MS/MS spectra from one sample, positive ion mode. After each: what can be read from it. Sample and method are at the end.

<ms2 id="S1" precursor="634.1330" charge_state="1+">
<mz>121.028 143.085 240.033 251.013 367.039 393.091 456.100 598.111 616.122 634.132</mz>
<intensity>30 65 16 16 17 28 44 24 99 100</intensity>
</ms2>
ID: Losses from the precursor: H2O to 616.122, 2 H2O to 598.111. Small ions: 143.085 C11H11+. Candidate ion formulas, none certain: C27H28N3O13S+, score 0.18. Observed at 5.4 min.

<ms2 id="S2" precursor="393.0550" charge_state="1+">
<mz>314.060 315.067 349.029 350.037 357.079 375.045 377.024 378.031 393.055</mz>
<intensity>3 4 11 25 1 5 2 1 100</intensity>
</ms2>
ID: Losses from the precursor: H2O to 375.045. Fragments: 375.045 C22H13Cl2N2+, 349.029 C20H11Cl2N2+, 315.067 C20H12ClN2+. Best ion formula, uncertain: C22H15Cl2N2O+. Observed at 5.4 min.
Chance of each structure for C22H14Cl2N2O [M+H]+: CN1C(=O)C2(C(c3ccc(Cl)cc3)=Nc3ccc(Cl)cc32)c2ccccc21 (0.12); other (0.88)

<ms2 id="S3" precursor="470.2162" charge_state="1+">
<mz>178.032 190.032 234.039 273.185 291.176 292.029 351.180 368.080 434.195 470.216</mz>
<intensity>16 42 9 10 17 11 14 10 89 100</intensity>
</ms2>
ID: Losses from the precursor: 2 H2O to 434.195. Candidate ion formulas, none certain: C24H33NNaO7+, score 0.13. Observed at 5.4 min.

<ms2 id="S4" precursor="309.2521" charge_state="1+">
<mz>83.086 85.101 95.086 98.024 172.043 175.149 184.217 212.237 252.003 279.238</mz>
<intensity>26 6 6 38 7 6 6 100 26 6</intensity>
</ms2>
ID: Small ions: 98.024 C4H4NO2+, 95.086 C7H11+, 85.101 C6H13+, 83.086 C6H11+. Candidate ion formulas, none certain: C18H33N2O2+, score 0.22. Observed at 5.4 min.

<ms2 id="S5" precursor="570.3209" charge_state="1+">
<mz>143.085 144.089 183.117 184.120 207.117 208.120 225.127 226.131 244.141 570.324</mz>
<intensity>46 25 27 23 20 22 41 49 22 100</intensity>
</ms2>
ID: Small ions: 143.085 C11H11+. Observed at 5.4 min.

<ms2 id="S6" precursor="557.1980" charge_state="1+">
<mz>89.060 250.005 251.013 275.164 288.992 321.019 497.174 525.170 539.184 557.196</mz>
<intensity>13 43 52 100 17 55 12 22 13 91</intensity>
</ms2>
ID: Losses from the precursor: CH4O to 525.170. Small ions: 89.060 C4H9O2+. Candidate ion formulas, none certain: C24H33N2O13+, score 0.31. Observed at 5.4 min.

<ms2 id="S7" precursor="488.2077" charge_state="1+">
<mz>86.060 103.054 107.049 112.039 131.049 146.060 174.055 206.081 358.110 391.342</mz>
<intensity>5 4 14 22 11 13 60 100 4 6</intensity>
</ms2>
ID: Small ions: 112.039 C5H6NO2+, 107.049 C7H7O+, 86.060 C4H8NO+. Observed at 5.5 min.

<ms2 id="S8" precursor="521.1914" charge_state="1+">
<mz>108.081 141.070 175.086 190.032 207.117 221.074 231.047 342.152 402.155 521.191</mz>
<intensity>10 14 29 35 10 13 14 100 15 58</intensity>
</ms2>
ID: Small ions: 141.070 C11H9+, 108.081 C7H10N+. Observed at 5.5 min.

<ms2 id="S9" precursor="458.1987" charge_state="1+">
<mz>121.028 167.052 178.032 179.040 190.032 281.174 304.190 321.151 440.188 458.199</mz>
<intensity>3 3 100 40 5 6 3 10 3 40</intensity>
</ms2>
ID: Candidate ion formulas, none certain: C25H32NO5S+, score 0.82. Observed at 5.5 min.

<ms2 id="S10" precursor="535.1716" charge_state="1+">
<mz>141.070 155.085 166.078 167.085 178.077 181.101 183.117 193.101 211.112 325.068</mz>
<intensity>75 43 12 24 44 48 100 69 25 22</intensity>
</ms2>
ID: Small ions: 155.085 C12H11+, 141.070 C11H9+. Observed at 5.5 min.

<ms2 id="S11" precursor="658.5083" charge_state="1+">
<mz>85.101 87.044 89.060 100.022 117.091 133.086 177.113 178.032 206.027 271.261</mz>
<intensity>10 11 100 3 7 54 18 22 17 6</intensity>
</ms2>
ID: [M+NH4]+ of C33H68O11; a weak lead is C13-Alcohol-10-ethoxylate, CCCCCCCCCCCCCOCCOCCOCCOCCOCCOCCOCCOCCOCCOCCO or something close to it. Likely class: Organooxygen compounds. Observed at 5.6 min.
Chance of each structure for C33H68O11 [M+NH4]+: C13-Alcohol-10-ethoxylate, CCCCCCCCCCCCCOCCOCCOCCOCCOCCOCCOCCOCCOCCOCCO (0.41); CC(C)CCCCCCCCCCOCCOCCOCCOCCOCCOCCOCCOCCOCCOCCO (0.05); other (0.54)

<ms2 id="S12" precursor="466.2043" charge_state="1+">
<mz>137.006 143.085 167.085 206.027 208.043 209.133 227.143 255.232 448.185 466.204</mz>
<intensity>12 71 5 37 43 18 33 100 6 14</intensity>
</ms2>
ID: Best ion formula, uncertain: C25H33NNaO4S+. This ion alone may not settle the call. Observed at 5.6 min.

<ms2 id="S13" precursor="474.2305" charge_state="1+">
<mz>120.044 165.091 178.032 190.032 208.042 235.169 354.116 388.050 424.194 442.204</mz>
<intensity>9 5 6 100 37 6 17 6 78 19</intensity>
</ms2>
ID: Losses from the precursor: CH4O to 442.204. Best ion formula, uncertain: C26H36NO5S+. This ion alone may not settle the call. Observed at 5.6 min.

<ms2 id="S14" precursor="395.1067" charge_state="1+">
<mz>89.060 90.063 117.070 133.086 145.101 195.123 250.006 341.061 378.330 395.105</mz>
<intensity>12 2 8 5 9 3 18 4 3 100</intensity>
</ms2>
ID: Small ions: 145.101 C11H13+, 133.086 C6H13O3+, 117.070 C9H9+, 89.060 C4H9O2+. Commonly read as 133.086 (polyethylene glycol unit), 89.060 (polyethylene glycol unit), though other structures fit. Observed at 5.6 min.

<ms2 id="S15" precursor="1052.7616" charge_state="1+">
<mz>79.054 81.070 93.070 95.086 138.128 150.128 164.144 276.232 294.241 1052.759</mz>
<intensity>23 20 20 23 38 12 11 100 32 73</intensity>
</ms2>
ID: Small ions: 138.128 C9H16N+, 95.086 C7H11+, 93.070 C7H9+, 81.070 C6H9+, 79.054 C6H7+. Observed at 5.6 min.

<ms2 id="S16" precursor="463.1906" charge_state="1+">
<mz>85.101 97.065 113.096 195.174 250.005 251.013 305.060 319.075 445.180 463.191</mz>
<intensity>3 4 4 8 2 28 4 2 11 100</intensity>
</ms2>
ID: Losses from the precursor: H2O to 445.180. Small ions: 113.096 C7H13O+, 97.065 C6H9O+, 85.101 C6H13+. Candidate ion formulas, none certain: C23H31N2O6S+, score 0.17. Observed at 5.6 min.

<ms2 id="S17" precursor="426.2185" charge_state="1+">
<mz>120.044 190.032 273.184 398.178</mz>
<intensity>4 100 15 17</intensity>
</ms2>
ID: Candidate ion formulas, none certain: C22H33N3NaO2S+, score 0.08. Observed at 5.6 min.

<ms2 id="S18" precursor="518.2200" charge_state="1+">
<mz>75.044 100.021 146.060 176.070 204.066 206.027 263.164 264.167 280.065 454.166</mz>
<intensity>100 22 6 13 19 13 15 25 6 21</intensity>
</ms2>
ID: Small ions: 75.044 C3H7O2+. Observed at 5.7 min.

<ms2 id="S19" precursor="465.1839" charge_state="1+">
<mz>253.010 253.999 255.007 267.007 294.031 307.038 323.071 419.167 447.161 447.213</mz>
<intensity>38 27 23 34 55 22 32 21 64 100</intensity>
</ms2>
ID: Unassigned. Observed at 5.7 min.

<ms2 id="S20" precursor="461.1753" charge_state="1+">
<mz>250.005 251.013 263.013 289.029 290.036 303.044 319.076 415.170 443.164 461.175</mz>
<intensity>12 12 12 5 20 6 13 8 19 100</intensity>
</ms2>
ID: Losses from the precursor: H2O to 443.164, CH2O2 to 415.170. Best ion formula, uncertain: C26H30NaO4S+. This ion alone may not settle the call. Observed at 5.7 min.

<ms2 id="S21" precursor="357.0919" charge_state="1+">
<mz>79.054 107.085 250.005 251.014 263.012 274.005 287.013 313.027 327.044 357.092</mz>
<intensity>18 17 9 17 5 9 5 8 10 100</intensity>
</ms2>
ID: Best ion formula, uncertain: C20H19Cl2N2+. Observed at 5.7 min.
Chance of each structure for C20H18Cl2N2 [M+H]+: C=C1C(C)=CC(c2ccccc2)=C(c2ncc(Cl)cc2Cl)N1CC (0.17); other (0.83)

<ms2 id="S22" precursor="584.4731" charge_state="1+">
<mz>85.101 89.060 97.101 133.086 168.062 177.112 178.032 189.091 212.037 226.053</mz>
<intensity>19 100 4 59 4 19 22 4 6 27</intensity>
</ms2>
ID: Fragment formulas: 177.112 C8H17O4+, 133.086 C6H13O3+, 89.060 C4H9O2+, 85.101 C6H13+. [M+NH4]+ of C30H62O9; a weak lead is CCCCCCCCCCCCCCOCCOCCOCCOCCOCCOCCOCCOCCO or something close to it. Likely class: Organooxygen compounds. Observed at 5.7 min.
Chance of each structure for C30H62O9 [M+NH4]+: CCCCCCCCCCCCCCOCCOCCOCCOCCOCCOCCOCCOCCO (0.56); other (0.44)

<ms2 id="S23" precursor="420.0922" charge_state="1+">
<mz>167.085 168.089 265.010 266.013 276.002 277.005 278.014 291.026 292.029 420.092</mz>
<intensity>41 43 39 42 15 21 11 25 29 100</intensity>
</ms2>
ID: Candidate ion formulas, none certain: C20H17ClF2N3O3+, score 0.23. Observed at 5.7 min.

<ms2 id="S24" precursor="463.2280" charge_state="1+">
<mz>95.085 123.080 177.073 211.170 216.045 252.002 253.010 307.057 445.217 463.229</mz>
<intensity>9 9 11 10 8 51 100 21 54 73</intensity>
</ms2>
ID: Losses from the precursor: H2O to 445.217. Small ions: 123.080 C8H11O+, 95.085 C7H11+. Observed at 5.7 min.

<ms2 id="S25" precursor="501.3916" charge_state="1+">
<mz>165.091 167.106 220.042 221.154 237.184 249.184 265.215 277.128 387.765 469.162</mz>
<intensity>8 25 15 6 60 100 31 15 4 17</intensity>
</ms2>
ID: Small ions: 165.091 C10H13O2+. Candidate ion formulas, none certain: C32H53O4+, score 0.24. Observed at 5.7 min.

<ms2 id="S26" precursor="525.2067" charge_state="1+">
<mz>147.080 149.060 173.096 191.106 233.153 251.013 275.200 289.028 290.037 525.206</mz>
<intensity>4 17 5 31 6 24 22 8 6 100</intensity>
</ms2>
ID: Candidate ion formulas, none certain: C24H33N2O11+, score 0.25; C36H29O4+, score 0.20. Observed at 5.8 min.

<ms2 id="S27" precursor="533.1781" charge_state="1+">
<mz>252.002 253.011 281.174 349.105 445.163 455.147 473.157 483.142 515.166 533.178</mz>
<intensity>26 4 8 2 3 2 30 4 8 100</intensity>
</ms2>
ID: Losses from the precursor: H2O to 515.166, C2H4O2 to 473.157. Peaks explained: 515.166 C28H28NaO8+, 281.174 C16H25O4+. Best ion formula, uncertain: C28H30NaO9+. Observed at 5.8 min.

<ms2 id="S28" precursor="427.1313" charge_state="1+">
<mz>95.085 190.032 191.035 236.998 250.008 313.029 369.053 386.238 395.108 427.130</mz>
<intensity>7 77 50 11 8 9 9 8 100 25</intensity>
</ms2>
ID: Small ions: 95.085 C7H11+. Observed at 5.8 min.

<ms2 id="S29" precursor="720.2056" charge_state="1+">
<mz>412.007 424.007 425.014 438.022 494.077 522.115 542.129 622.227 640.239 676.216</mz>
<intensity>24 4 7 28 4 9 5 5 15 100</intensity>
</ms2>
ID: Losses from the precursor: CO2 to 676.216. Observed at 5.8 min.

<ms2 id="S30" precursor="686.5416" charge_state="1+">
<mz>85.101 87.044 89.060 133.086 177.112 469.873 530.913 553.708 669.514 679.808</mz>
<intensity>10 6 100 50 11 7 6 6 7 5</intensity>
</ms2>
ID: Small ions: 133.086 C6H13O3+, 89.060 C4H9O2+, 87.044 C4H7O2+, 85.101 C6H13+. Commonly read as 133.086 (polyethylene glycol unit), 89.060 (polyethylene glycol unit), though other structures fit. Observed at 5.8 min.

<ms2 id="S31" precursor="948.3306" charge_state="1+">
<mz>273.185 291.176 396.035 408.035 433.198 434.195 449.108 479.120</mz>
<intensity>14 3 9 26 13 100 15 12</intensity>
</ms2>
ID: Best ion formula, uncertain: C36H58N3O26+. Observed at 5.8 min.

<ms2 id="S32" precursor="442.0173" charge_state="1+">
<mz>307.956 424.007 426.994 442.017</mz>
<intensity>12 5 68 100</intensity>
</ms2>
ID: No confident match or formula. Observed at 5.8 min.

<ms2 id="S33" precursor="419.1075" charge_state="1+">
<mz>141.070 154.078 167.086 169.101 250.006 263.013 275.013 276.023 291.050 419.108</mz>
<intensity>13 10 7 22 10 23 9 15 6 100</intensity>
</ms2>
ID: Small ions: 169.101 C13H13+, 141.070 C11H9+. Observed at 5.8 min.

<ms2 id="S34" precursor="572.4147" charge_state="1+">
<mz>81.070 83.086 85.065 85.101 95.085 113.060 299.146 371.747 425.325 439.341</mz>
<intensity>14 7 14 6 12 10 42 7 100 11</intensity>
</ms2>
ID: Best ion formula, uncertain: C31H58NO8+. Observed at 5.9 min.

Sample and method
Source: Pseudomonas
Mass spectrometer: Q Exactive
Preparation in this study: Crude Pseudomonas extract fractionated by SPE (20-100%) and numbered chromatographic fractions; LC-MS/MS on a Q Exactive.
Sample: fraction: 18
Data set: Fractions Pseudomonas
